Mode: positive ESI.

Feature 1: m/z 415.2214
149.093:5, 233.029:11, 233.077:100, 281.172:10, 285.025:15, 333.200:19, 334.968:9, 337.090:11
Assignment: Unassigned. It comes off at 198 s.

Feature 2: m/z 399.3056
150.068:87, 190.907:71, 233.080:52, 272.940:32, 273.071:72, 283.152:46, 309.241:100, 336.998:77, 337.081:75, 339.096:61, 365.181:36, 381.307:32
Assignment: Best ion formula, uncertain: C28H40Na+. This ion alone may not settle the call. It comes off at 543 s.

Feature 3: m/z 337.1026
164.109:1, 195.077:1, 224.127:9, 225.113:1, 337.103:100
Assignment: Ion formula C18H18NaO5+; adduct and structure open. This ion alone may not settle the call. It comes off at 435 s.

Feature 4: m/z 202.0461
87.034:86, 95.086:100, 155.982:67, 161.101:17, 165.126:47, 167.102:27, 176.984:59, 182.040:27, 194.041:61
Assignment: Precursor loses HF to 182.040. It comes off at 162 s.

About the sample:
Instrument: maXis
Run type: blank
Method: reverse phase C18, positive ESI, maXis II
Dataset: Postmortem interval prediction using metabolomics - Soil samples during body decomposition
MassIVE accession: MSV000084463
